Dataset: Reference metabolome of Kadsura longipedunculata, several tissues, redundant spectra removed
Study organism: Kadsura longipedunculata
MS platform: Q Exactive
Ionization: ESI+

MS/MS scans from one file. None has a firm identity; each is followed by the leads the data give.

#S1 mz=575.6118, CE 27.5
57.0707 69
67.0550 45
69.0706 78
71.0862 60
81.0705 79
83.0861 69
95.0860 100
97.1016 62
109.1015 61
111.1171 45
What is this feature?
Ion formula probably C40H79O+. Estimated probability 0.81.
Fragment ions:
  111.1171 = C8H15+
  109.1015 = C8H13+
  97.1016 = C7H13+
  95.0860 = C7H11+
  83.0861 = C6H11+
  81.0705 = C6H9+
  71.0862 = C5H11+
  69.0706 = C5H9+
  67.0550 = C5H7+
  57.0707 = C4H9+

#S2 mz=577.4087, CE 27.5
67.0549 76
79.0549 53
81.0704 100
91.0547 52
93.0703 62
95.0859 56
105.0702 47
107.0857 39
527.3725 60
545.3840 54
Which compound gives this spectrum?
Ion C34H57O7+, likely [M+H]+ of C34H56O7; structure open. Estimated probability 0.76.
Fragment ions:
  545.3840 = C33H53O6+ (loss of CH4O)
  527.3725 = C33H51O5+ (loss of CH6O2)
  107.0857 = C8H11+
  105.0702 = C8H9+
  95.0859 = C7H11+
  93.0703 = C7H9+
  91.0547 = C7H7+
  81.0704 = C6H9+
  79.0549 = C6H7+
  67.0549 = C5H7+

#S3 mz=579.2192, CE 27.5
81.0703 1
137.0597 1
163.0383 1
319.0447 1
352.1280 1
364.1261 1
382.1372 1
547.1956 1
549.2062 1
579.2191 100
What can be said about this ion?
Ion formula probably C30H36NaO10+. Estimated probability 0.65.
Fragment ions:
  579.2191 = C30H36NaO10+ (precursor)
  547.1956 = C29H32NaO9+ (loss of CH4O)
  352.1280 = C19H21NaO5+•
  319.0447 = C15H11O8+
  163.0383 = C9H7O3+
  137.0597 = C8H9O2+
  81.0703 = C6H9+

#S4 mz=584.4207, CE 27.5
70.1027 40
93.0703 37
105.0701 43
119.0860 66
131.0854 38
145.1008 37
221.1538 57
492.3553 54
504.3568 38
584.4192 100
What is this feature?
Low-mass fragments fit 145.1008 C11H13+, 131.0854 C10H11+, 119.0860 C9H11+, 105.0701 C8H9+, 93.0703 C7H9+. Formula: undetermined. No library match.

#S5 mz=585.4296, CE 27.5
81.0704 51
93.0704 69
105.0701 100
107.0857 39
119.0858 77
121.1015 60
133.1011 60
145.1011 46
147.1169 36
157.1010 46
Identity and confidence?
[M+H]+ of C40H56O3; best candidate, uncertain: Antheraxanthin, CC(C=CC=C(C)C=CC1=C(C)CC(O)CC1(C)C)=CC=CC=C(C)C=CC=C(C)C=CC12OC1(C)CC(O)CC2(C)C. Estimated probability 0.51.
Structure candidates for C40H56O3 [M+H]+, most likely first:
  Antheraxanthin, CC(C=CC=C(C)C=CC1=C(C)CC(O)CC1(C)C)=CC=CC=C(C)C=CC=C(C)C=CC12OC1(C)CC(O)CC2(C)C (0.51)
  Flavoxanthin, CC(C=CC=C(C)C=CC1C(C)=CC(O)CC1(C)C)=CC=CC=C(C)C=CC=C(C)C1C=C2C(C)(C)CC(O)CC2(C)O1 (0.14)
  CC(C=CC=C(C)C=CC1C(C)=CC(O)CC1(C)C)=CC=CC=C(C)C=CC=C(C)C=CC1(O)C(C)=CC(O)CC1(C)C (0.07)
  not listed (0.28)
Fragment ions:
  157.1010 = C12H13+
  147.1169 = C11H15+
  145.1011 = C11H13+
  133.1011 = C10H13+
  121.1015 = C9H13+
  119.0858 = C9H11+
  107.0857 = C8H11+
  105.0701 = C8H9+
  93.0704 = C7H9+
  81.0704 = C6H9+

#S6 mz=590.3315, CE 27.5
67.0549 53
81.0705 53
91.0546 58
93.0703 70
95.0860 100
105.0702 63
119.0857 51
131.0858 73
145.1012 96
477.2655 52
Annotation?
Ion formula probably C32H48NO9+. Estimated probability 0.79.
Fragment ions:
  145.1012 = C11H13+
  131.0858 = C10H11+
  119.0857 = C9H11+
  105.0702 = C8H9+
  95.0860 = C7H11+
  93.0703 = C7H9+
  91.0546 = C7H7+
  81.0705 = C6H9+
  67.0549 = C5H7+

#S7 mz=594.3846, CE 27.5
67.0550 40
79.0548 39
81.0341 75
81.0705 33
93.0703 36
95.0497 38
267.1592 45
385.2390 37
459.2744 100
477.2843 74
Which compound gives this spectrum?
Low-mass fragments fit 95.0497 C6H7O+, 93.0703 C7H9+, 81.0705 C6H9+, 79.0548 C6H7+. Formula: undetermined. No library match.

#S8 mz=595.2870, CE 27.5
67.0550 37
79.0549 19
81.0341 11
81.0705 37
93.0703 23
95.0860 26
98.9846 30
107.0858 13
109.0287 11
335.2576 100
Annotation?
Tentatively the lipid LPI 18:3 (C27H47O12P, [M+H]+). Estimated probability 0.64.
Fragment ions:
  335.2576 = C21H35O3+
  109.0287 = C6H5O2+
  107.0858 = C8H11+
  98.9846 = H4O4P+
  95.0860 = C7H11+
  93.0703 = C7H9+
  81.0705 = C6H9+
  81.0341 = C5H5O+
  79.0549 = C6H7+
  67.0550 = C5H7+

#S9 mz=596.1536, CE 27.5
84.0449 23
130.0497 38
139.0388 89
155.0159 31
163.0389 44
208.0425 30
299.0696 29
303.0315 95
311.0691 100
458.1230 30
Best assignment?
Low-mass fragments fit 139.0388 C7H7O3+, 130.0497 C5H8NO3+, 84.0449 C4H6NO+. Often a marker: 84.0449 (glutamate or glutamine fragment); isomers are possible. Formula candidates: C25H30N3O12S+ (100% of fragment height). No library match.

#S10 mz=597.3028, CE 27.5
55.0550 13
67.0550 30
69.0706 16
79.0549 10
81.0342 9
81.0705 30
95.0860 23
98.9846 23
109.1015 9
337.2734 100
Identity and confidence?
Tentatively the lipid LPI 18:2 (C27H49O12P, [M+H]+). Estimated probability 0.59.
Fragment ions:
  337.2734 = C21H37O3+
  109.1015 = C8H13+
  98.9846 = H4O4P+
  95.0860 = C7H11+
  81.0705 = C6H9+
  81.0342 = C5H5O+
  79.0549 = C6H7+
  69.0706 = C5H9+
  67.0550 = C5H7+
  55.0550 = C4H7+

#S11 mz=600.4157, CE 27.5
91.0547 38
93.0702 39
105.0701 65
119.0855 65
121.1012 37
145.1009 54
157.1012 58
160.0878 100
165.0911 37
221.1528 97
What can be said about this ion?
Low-mass fragments fit 165.0911 C10H13O2+, 157.1012 C12H13+, 145.1009 C11H13+, 121.1012 C9H13+, 119.0855 C9H11+, 105.0701 C8H9+, 93.0702 C7H9+, 91.0547 C7H7+. Often a marker: 91.0547 (benzyl or tropylium); isomers are possible. Formula: undetermined. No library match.

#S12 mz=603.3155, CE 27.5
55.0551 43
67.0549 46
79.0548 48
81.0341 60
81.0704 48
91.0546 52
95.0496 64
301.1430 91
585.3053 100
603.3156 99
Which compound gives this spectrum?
Ion formula probably C33H47O10+. Estimated probability 0.81.
Fragment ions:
  603.3156 = C33H47O10+ (precursor)
  585.3053 = C33H45O9+ (loss of H2O)
  301.1430 = C18H21O4+
  95.0496 = C6H7O+
  91.0546 = C7H7+
  81.0704 = C6H9+
  81.0341 = C5H5O+
  79.0548 = C6H7+
  67.0549 = C5H7+
  55.0551 = C4H7+

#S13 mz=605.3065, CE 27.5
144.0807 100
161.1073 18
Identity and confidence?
Low-mass fragments fit 161.1073 C10H13N2+, 144.0807 C10H10N+. Formula candidates: C31H45N2O10+ (100% of fragment height). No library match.

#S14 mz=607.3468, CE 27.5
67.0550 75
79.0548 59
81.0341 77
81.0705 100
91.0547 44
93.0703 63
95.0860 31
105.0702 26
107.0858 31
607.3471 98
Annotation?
Ion formula probably C33H51O10+. Estimated probability 0.78.
Fragment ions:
  607.3471 = C33H51O10+ (precursor)
  107.0858 = C8H11+
  105.0702 = C8H9+
  95.0860 = C7H11+
  93.0703 = C7H9+
  91.0547 = C7H7+
  81.0705 = C6H9+
  81.0341 = C5H5O+
  79.0548 = C6H7+
  67.0550 = C5H7+

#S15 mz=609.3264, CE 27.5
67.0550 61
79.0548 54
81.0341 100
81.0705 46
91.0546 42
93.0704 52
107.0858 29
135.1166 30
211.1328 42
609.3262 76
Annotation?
Ion formula probably C32H49O11+. Estimated probability 0.81.
Fragment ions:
  609.3262 = C32H49O11+ (precursor)
  211.1328 = C12H19O3+
  135.1166 = C10H15+
  107.0858 = C8H11+
  93.0704 = C7H9+
  91.0546 = C7H7+
  81.0705 = C6H9+
  81.0341 = C5H5O+
  79.0548 = C6H7+
  67.0550 = C5H7+

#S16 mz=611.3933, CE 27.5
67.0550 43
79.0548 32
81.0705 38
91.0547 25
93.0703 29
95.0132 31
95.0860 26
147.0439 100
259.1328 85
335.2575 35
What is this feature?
Low-mass fragments fit 95.0860 C7H11+, 95.0132 C5H3O2+, 93.0703 C7H9+, 91.0547 C7H7+. Often a marker: 91.0547 (benzyl or tropylium); isomers are possible. Formula: undetermined. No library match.

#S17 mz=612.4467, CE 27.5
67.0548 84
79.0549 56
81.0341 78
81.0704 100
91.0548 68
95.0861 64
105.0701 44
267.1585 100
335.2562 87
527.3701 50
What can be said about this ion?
Ion C34H62NO8+, likely [M+NH4]+ of C34H58O8; structure open. Estimated probability 0.80.
Fragment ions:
  267.1585 = C15H23O4+
  105.0701 = C8H9+
  95.0861 = C7H11+
  91.0548 = C7H7+
  81.0704 = C6H9+
  81.0341 = C5H5O+
  79.0549 = C6H7+
  67.0548 = C5H7+

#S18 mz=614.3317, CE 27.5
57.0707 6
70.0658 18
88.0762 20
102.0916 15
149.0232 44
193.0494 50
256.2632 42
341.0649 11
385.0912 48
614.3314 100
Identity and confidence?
Formula candidates: C34H48NO9+ (84% of fragment height). If C34H48NO9+: main product ions: 385.0912 C20H17O8+, 341.0649 C18H13O7+, 256.2632 C16H34NO+, 193.0494 C10H9O4+, 149.0232 C8H5O3+, 102.0916 C5H12NO+, 88.0762 C4H10NO+, 70.0658 C4H8N+, 57.0707 C4H9+. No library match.

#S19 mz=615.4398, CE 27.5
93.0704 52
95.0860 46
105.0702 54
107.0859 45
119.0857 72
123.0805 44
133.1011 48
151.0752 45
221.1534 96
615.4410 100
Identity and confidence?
Ion formula probably C41H59O4+. Estimated probability 0.64.
Fragment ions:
  615.4410 = C41H59O4+ (precursor)
  221.1534 = C14H21O2+
  151.0752 = C9H11O2+
  133.1011 = C10H13+
  123.0805 = C8H11O+
  119.0857 = C9H11+
  107.0859 = C8H11+
  105.0702 = C8H9+
  95.0860 = C7H11+
  93.0704 = C7H9+

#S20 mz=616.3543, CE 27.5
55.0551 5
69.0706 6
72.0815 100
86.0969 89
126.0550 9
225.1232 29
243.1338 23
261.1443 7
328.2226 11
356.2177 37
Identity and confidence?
Low-mass fragments fit 126.0550 C6H8NO2+, 86.0969 C5H12N+. Often a marker: 86.0969 (leucine or isoleucine immonium); isomers are possible. Formula: undetermined. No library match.

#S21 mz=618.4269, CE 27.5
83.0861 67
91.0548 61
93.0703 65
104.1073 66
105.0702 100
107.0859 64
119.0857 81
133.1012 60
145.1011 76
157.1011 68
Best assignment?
Low-mass fragments fit 157.1011 C12H13+, 145.1011 C11H13+, 133.1012 C10H13+, 119.0857 C9H11+, 107.0859 C8H11+, 105.0702 C8H9+, 104.1073 C5H14NO+, 93.0703 C7H9+, 91.0548 C7H7+, 83.0861 C6H11+. Often a marker: 104.1073 (choline), 91.0548 (benzyl or tropylium); isomers are possible. Formula: undetermined. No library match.

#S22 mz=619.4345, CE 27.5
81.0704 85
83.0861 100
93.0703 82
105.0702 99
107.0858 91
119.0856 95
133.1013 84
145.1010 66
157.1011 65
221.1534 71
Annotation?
Formula candidates: C40H59O5+ (91% of fragment height). Top candidate: [M+H]+ of C40H58O5. If C40H59O5+: fragment formulas: 221.1534 C14H21O2+, 157.1011 C12H13+, 145.1010 C11H13+, 133.1013 C10H13+, 119.0856 C9H11+, 107.0858 C8H11+, 105.0702 C8H9+, 93.0703 C7H9+, 83.0861 C6H11+, 81.0704 C6H9+. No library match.

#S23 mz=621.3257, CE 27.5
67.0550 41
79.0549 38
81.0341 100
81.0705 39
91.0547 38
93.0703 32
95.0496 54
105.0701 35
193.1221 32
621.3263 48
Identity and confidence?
Ion formula probably C33H49O11+. Estimated probability 0.77.
Fragment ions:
  621.3263 = C33H49O11+ (precursor)
  193.1221 = C12H17O2+
  105.0701 = C8H9+
  95.0496 = C6H7O+
  93.0703 = C7H9+
  91.0547 = C7H7+
  81.0705 = C6H9+
  81.0341 = C5H5O+
  79.0549 = C6H7+
  67.0550 = C5H7+

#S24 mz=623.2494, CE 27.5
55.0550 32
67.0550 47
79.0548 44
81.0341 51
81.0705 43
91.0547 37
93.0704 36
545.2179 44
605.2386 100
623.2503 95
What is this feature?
Ion C35H35N4O7+, likely [M+H]+ of C35H34N4O7; structure open. Estimated probability 0.80.
Fragment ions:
  623.2503 = C35H35N4O7+ (precursor)
  605.2386 = C35H33N4O6+ (loss of H2O)
  545.2179 = C33H29N4O4+ (loss of C2H6O3)
  93.0704 = C7H9+
  91.0547 = C7H7+
  81.0705 = C6H9+
  81.0341 = C5H5O+
  79.0548 = C6H7+
  67.0550 = C5H7+
  55.0550 = C4H7+

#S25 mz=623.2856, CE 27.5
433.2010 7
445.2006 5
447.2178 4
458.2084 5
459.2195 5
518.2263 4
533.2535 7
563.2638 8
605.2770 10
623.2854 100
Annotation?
Ion formula probably C36H39N4O6+. Estimated probability 0.63.
Fragment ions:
  623.2854 = C36H39N4O6+ (precursor)
  605.2770 = C36H37N4O5+ (loss of H2O)
  563.2638 = C34H35N4O4+ (loss of C2H4O2)
  533.2535 = C33H33N4O3+ (loss of C3H6O3)
  458.2084 = C27H28N3O4+
  445.2006 = C28H29O5+

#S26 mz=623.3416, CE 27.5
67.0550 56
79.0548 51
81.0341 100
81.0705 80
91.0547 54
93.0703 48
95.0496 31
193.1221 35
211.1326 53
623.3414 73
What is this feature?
Ion formula probably C33H51O11+. Estimated probability 0.56.
Fragment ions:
  623.3414 = C33H51O11+ (precursor)
  211.1326 = C12H19O3+
  193.1221 = C12H17O2+
  95.0496 = C6H7O+
  93.0703 = C7H9+
  91.0547 = C7H7+
  81.0705 = C6H9+
  81.0341 = C5H5O+
  79.0548 = C6H7+
  67.0550 = C5H7+

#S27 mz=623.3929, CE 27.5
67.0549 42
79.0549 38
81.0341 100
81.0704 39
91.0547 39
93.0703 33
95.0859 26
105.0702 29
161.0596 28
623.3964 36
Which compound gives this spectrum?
Low-mass fragments fit 105.0702 C8H9+, 95.0859 C7H11+, 93.0703 C7H9+, 91.0547 C7H7+, 81.0704 C6H9+, 81.0341 C5H5O+. Often a marker: 91.0547 (benzyl or tropylium); isomers are possible. Formula: undetermined. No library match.

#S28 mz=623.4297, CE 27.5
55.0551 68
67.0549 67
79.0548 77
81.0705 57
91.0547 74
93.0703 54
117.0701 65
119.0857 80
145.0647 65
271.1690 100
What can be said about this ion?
Ion formula probably C39H59O6+. Estimated probability 0.76.
Fragment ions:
  271.1690 = C18H23O2+
  145.0647 = C10H9O+
  119.0857 = C9H11+
  117.0701 = C9H9+
  93.0703 = C7H9+
  91.0547 = C7H7+
  81.0705 = C6H9+
  79.0548 = C6H7+
  67.0549 = C5H7+
  55.0551 = C4H7+

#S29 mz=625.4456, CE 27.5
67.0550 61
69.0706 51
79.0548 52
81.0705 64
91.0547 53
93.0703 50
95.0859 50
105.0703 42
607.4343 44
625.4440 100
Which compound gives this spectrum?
Ion formula probably C39H61O6+. Estimated probability 0.81.
Fragment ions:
  625.4440 = C39H61O6+ (precursor)
  607.4343 = C39H59O5+ (loss of H2O)
  105.0703 = C8H9+
  95.0859 = C7H11+
  93.0703 = C7H9+
  91.0547 = C7H7+
  81.0705 = C6H9+
  79.0548 = C6H7+
  69.0706 = C5H9+
  67.0550 = C5H7+

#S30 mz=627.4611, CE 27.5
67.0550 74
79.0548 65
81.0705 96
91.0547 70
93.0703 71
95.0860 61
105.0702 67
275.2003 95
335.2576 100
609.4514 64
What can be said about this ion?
Ion formula probably C39H63O6+.
Fragment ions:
  609.4514 = C39H61O5+ (loss of H2O)
  335.2576 = C21H35O3+
  275.2003 = C18H27O2+
  105.0702 = C8H9+
  95.0860 = C7H11+
  93.0703 = C7H9+
  91.0547 = C7H7+
  81.0705 = C6H9+
  79.0548 = C6H7+
  67.0550 = C5H7+

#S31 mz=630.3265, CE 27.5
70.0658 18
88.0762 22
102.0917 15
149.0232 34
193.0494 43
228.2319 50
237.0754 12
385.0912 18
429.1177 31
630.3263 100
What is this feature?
Formula candidates: C34H48NO10+ (83% of fragment height). If C34H48NO10+: fragment formulas: 429.1177 C22H21O9+, 385.0912 C20H17O8+, 237.0754 C12H13O5+, 228.2319 C14H30NO+, 193.0494 C10H9O4+, 149.0232 C8H5O3+, 102.0917 C5H12NO+, 88.0762 C4H10NO+, 70.0658 C4H8N+. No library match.

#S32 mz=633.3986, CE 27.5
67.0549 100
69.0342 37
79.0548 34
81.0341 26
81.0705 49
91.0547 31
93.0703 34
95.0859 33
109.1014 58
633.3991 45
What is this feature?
Low-mass fragments fit 109.1014 C8H13+, 95.0859 C7H11+, 93.0703 C7H9+, 91.0547 C7H7+, 81.0705 C6H9+, 81.0341 C5H5O+. Often a marker: 91.0547 (benzyl or tropylium); isomers are possible. Formula: undetermined. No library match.

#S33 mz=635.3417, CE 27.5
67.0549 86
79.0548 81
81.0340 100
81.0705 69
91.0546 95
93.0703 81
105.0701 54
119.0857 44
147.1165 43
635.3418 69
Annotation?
Ion formula probably C34H51O11+. Estimated probability 0.81.
Fragment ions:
  635.3418 = C34H51O11+ (precursor)
  147.1165 = C11H15+
  119.0857 = C9H11+
  105.0701 = C8H9+
  93.0703 = C7H9+
  91.0546 = C7H7+
  81.0705 = C6H9+
  81.0340 = C5H5O+
  79.0548 = C6H7+
  67.0549 = C5H7+

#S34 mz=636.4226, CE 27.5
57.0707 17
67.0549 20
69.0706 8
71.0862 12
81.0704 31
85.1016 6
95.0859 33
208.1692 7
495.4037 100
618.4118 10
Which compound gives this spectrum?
Tentatively the lipid PE 27:1;O (C32H62NO9P, [M+H]+). Estimated probability 0.63.
Fragment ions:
  618.4118 = C32H61NO8P+ (loss of H2O)
  495.4037 = C30H55O5+
  208.1692 = C13H22NO+
  95.0859 = C7H11+
  85.1016 = C6H13+
  81.0704 = C6H9+
  71.0862 = C5H11+
  69.0706 = C5H9+
  67.0549 = C5H7+
  57.0707 = C4H9+
